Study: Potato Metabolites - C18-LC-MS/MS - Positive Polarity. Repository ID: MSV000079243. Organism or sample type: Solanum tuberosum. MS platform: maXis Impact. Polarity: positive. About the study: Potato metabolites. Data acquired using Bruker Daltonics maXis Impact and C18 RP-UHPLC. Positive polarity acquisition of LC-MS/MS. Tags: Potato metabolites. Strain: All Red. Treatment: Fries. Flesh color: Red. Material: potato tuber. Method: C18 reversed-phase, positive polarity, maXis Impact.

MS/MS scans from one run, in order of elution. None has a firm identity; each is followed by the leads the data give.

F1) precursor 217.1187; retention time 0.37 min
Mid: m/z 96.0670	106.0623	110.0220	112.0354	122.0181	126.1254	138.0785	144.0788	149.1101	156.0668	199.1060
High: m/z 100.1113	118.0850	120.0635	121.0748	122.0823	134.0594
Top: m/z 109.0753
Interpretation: C9H17N2O4+; most likely C9H16N2O4 as [M+H]+. No structure assigned. This scan alone may not settle the call. Estimated probability 0.91.
Annotated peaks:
100.1113 C6H14N+
109.0753 C6H9N2+
118.0850 C5H12NO2+ loss of C4H5NO2
121.0748 C7H9N2+ loss of C2H8O4
122.0823 C4H12NO3+ loss of C5H5NO
134.0594 C8H8NO+ loss of CH9NO3
138.0785 C7H10N2O+•

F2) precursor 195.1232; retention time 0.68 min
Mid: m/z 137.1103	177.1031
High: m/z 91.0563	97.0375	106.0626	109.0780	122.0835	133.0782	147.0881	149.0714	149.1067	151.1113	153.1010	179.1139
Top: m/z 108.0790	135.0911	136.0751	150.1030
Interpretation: Candidate ion formulas, none certain: C9H15N4O+ (52% of fragment height). If C9H15N4O+: fragments: 153.1010 C8H13N2O+, 150.1030 C8H12N3+, 149.0714 C8H9N2O+, 136.0751 C8H10NO+, 135.0911 C8H11N2+.

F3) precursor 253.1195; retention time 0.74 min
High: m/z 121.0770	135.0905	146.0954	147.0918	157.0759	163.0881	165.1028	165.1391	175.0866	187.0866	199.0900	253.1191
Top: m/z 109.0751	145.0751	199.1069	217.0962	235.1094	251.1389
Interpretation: C12H17N2O4+; most likely C12H16N2O4 as [M+H]+. No structure assigned. This scan alone may not settle the call. Estimated probability 0.73.
Annotated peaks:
109.0751 C6H9N2+
121.0770 C7H9N2+
135.0905 C8H11N2+
145.0751 C9H9N2+
146.0954 C10H12N+
147.0918 C9H11N2+
157.0759 C10H9N2+ loss of C2H8O4
165.1028 C9H13N2O+ loss of C3H4O3
165.1391 C10H17N2+ loss of C2O4
175.0866 C10H11N2O+ loss of C2H6O3
187.0866 C11H11N2O+ loss of CH6O3
199.1069 C9H15N2O3+ loss of C3H2O
217.0962 C12H13N2O2+ loss of 2 H2O
235.1094 C12H15N2O3+ loss of H2O
253.1191 C12H17N2O4+ precursor

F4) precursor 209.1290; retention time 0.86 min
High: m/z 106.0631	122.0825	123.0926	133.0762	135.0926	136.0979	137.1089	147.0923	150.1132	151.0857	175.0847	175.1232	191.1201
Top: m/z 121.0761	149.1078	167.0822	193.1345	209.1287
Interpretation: The ion is C11H17N2O2+.

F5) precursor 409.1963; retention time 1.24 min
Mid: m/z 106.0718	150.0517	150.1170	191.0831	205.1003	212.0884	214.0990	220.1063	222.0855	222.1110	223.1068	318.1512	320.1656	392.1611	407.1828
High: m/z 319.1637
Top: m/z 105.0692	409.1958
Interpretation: Unassigned.

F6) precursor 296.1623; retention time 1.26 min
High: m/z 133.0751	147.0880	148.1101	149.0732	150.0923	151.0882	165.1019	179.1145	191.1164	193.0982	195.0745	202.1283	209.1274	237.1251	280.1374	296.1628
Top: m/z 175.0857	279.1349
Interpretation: C14H22N3O4+; most likely C14H21N3O4 as [M+H]+. No structure assigned. This scan alone may not settle the call. Estimated probability 0.70.
Annotated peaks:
133.0751 C8H9N2+
150.0923 C9H12NO+
165.1019 C9H13N2O+
175.0857 C10H11N2O+
191.1164 C11H15N2O+
193.0982 C10H13N2O2+
209.1274 C11H17N2O2+ loss of C3H5NO2
279.1349 C14H19N2O4+ loss of NH3
296.1628 C14H22N3O4+ precursor

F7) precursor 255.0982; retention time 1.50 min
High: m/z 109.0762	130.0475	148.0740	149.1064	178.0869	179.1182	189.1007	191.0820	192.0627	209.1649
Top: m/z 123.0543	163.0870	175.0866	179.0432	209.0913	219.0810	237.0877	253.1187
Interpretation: Best ion formula, uncertain: C11H15N2O5+. Estimated probability 0.65.
Annotated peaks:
109.0762 C6H9N2+
123.0543 C6H7N2O+
149.1064 C9H13N2+
163.0870 C9H11N2O+ loss of C2H4O4
175.0866 C10H11N2O+ loss of CH4O4
178.0869 C10H12NO2+ loss of CH3NO3
191.0820 C10H11N2O2+ loss of CH2O2 + H2O
209.0913 C10H13N2O3+ loss of CH2O2
237.0877 C11H13N2O4+ loss of H2O

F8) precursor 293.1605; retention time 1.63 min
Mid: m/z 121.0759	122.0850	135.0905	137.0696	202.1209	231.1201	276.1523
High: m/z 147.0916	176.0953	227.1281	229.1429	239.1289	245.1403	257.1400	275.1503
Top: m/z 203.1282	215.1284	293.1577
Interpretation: Precursor loses H2O to 275.1503, 2 H2O to 257.1400, 3 H2O to 239.1289, CH2O2 + H2O to 229.1429. Candidate ion formulas, none certain: C13H25O7+ (53% of fragment height); C14H21N4O3+ (84% of fragment height). Top candidate: [M+H]+ of C13H24O7. If C13H25O7+: main product ions: 275.1503 C13H23O6+, 257.1400 C13H21O5+, 239.1289 C13H19O4+, 229.1429 C12H21O4+, 227.1281 C12H19O4+, 215.1284 C11H19O4+, 203.1282 C10H19O4+.

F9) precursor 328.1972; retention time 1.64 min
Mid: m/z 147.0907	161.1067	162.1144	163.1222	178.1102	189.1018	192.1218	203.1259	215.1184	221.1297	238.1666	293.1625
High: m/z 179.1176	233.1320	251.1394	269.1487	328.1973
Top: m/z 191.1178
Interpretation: Candidate ion formulas, none certain: C14H26N5O4+ (94% of fragment height). Top candidate: [M+H]+ of C14H25N5O4. If C14H26N5O4+: fragments: 293.1625 C14H21N4O3+, 269.1487 C13H21N2O4+, 251.1394 C13H19N2O3+, 238.1666 C11H20N5O+, 221.1297 C12H17N2O2+, 215.1184 C13H15N2O+, 191.1178 C11H15N2O+, 189.1018 C11H13N2O+, 179.1176 C10H15N2O+, 163.1222 C10H15N2+, 161.1067 C10H13N2+, 147.0907 C9H11N2+.

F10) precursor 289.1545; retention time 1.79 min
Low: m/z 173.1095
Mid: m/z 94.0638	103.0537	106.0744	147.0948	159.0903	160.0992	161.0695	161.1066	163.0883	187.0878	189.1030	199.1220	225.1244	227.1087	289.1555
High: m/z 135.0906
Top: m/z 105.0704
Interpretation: C16H21N2O3+; most likely C16H20N2O3 as [M+H]+. No structure assigned. Estimated probability 0.84.
Annotated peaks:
103.0537 C8H7+
105.0704 C8H9+
135.0906 C8H11N2+
159.0903 C10H11N2+
161.1066 C10H13N2+
187.0878 C11H11N2O+
189.1030 C11H13N2O+
199.1220 C13H15N2+ loss of C3H6O3
225.1244 C11H17N2O3+ loss of C5H4
289.1555 C16H21N2O3+ precursor

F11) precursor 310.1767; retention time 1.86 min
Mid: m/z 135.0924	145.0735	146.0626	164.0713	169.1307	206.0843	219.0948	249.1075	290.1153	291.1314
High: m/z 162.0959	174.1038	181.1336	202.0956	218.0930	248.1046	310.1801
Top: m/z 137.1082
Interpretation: Precursor loses C5H7NO3 to 181.1336. Fragments with one fitting formula: 137.1082 C8H13N2+. Candidate ion formulas, none certain: C13H29NO5P+ (49% of fragment height); C15H24N3O4+ (65% of fragment height).

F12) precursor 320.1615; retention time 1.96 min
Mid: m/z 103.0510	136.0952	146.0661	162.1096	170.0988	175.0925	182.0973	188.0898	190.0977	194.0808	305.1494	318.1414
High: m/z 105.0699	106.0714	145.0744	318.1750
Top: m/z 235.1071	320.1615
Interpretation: Fragments with one fitting formula: 105.0699 C8H9+.

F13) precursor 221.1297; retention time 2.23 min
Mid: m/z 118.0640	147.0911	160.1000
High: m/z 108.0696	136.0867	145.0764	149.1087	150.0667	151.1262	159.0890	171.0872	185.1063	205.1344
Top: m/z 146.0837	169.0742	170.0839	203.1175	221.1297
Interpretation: Candidate ion formulas, none certain: C12H17N2O2+ (62% of fragment height). If C12H17N2O2+: peaks explained: 203.1175 C12H15N2O+, 185.1063 C12H13N2+, 147.0911 C9H11N2+, 145.0764 C9H9N2+, 118.0640 C8H8N+.

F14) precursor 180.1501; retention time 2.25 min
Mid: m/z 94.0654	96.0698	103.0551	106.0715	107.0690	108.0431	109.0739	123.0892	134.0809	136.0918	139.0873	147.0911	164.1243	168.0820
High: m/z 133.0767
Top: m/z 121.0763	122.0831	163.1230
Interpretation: Best ion formula, uncertain: C10H18N3+. The call may need more than this one scan. Estimated probability 0.71.
Annotated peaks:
94.0654 C6H8N+ loss of C4H10N2
121.0763 C7H9N2+ loss of C3H9N
122.0831 C7H10N2+•
163.1230 C10H15N2+ loss of NH3

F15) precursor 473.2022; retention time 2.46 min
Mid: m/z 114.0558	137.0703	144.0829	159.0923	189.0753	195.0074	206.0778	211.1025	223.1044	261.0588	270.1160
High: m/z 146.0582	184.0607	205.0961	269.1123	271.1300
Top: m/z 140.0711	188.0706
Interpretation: Fragments with one fitting formula: 140.0711 C7H10NO2+, 114.0558 C5H8NO2+. Candidate ion formulas, none certain: C23H29N4O7+ (96% of fragment height).

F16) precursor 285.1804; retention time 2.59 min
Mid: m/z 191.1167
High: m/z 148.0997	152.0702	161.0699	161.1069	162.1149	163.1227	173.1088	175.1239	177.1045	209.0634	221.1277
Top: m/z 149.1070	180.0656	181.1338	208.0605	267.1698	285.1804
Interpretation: Best ion formula, uncertain: C14H25N2O4+. This scan alone may not settle the call. Estimated probability 0.74.
Annotated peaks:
148.0997 C9H12N2+•
149.1070 C9H13N2+
152.0702 C8H10NO2+
162.1149 C10H14N2+•
163.1227 C10H15N2+
175.1239 C11H15N2+
181.1338 C10H17N2O+
191.1167 C11H15N2O+ loss of C3H10O3
221.1277 C12H17N2O2+ loss of C2H8O2
267.1698 C14H23N2O3+ loss of H2O
285.1804 C14H25N2O4+ precursor

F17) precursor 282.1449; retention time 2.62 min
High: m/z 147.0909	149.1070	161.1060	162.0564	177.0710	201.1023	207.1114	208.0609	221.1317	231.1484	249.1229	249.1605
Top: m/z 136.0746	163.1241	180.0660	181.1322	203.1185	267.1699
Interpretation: Precursor loses C2H5NO2 to 207.1114. Fragments with one fitting formula: 149.1070 C9H13N2+. Candidate ion formulas, none certain: C13H20N3O4+ (66% of fragment height).

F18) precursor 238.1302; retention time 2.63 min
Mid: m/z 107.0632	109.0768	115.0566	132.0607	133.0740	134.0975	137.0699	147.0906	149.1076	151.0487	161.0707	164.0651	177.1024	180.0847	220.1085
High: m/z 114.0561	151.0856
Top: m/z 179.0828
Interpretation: Fragments with one fitting formula: 109.0768 C6H9N2+.

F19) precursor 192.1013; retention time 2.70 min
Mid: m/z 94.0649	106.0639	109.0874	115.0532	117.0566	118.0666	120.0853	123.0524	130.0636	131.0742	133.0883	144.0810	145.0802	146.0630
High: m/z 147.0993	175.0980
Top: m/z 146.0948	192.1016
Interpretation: The ion is C11H14NO2+.

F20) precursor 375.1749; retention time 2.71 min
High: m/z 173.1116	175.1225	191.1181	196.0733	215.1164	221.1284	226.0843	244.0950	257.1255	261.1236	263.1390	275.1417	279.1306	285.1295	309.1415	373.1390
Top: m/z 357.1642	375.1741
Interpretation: Best ion formula, uncertain: C16H27N2O8+. This scan alone may not settle the call. Estimated probability 0.56.
Annotated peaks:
175.1225 C11H15N2+
191.1181 C11H15N2O+
196.0733 C10H12O4+•
215.1164 C13H15N2O+
221.1284 C12H17N2O2+
226.0843 C11H14O5+•
244.0950 C14H14NO3+
257.1255 C12H19NO5+•
261.1236 C14H17N2O3+
263.1390 C14H19N2O3+
285.1295 C9H21N2O8+ loss of C7H6
357.1642 C16H25N2O7+ loss of H2O
375.1741 C16H27N2O8+ precursor

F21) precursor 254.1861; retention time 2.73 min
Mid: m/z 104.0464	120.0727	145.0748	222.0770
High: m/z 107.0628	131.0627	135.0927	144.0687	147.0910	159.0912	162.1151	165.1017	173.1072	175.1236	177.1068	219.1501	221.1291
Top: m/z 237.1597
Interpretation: C13H24N3O2+; most likely C13H23N3O2 as [M+H]+. No structure assigned. Much of the strong signal is not assigned to this ion.

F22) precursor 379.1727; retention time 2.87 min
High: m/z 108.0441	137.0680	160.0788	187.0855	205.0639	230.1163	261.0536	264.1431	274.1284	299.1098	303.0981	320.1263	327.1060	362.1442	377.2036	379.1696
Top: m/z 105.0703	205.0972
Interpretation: Precursor loses NH3 to 362.1442. Fragments with one fitting formula: 105.0703 C8H9+.

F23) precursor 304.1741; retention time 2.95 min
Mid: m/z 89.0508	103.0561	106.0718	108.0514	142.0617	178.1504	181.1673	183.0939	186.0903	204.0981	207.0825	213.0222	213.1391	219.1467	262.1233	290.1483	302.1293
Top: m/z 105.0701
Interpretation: Fragments with one fitting formula: 105.0701 C8H9+. Candidate ion formulas, none certain: C14H26NO6+ (34% of fragment height).

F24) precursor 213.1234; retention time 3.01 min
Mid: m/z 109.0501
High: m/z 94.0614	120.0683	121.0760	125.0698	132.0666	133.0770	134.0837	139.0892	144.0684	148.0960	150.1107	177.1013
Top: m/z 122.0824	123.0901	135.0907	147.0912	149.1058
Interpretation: C10H17N2O3+; most likely C10H16N2O3 as [M+H]+. No structure assigned. Estimated probability 0.94.
Annotated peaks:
120.0683 C7H8N2+•
121.0760 C7H9N2+ loss of C3H8O3
125.0698 C6H9N2O+ loss of C4H8O2
132.0666 C5H10NO3+ loss of C5H7N
133.0770 C8H9N2+ loss of C2H8O3
134.0837 C8H10N2+•
135.0907 C8H11N2+ loss of C2H6O3
144.0684 C9H8N2+•
147.0912 C9H11N2+ loss of CH6O3
177.1013 C10H13N2O+ loss of 2 H2O
Ranked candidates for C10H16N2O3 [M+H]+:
4-(5,6-dimethylpyrazin-2-yl)butane-1,2,3-triol, Cc1ncc(CC(O)C(O)CO)nc1C, p=13%
Cc1cnc(C)c(CC(O)C(O)CO)n1 (in silico), p=6%
Cc1cnc(CC(O)C(O)CO)c(C)n1 (in silico), p=3%
other, p=78%

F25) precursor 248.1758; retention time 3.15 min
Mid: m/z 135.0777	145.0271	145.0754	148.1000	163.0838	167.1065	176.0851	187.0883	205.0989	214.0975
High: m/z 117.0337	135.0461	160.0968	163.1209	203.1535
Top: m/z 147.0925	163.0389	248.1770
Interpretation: Precursor loses CH3NO to 203.1535.
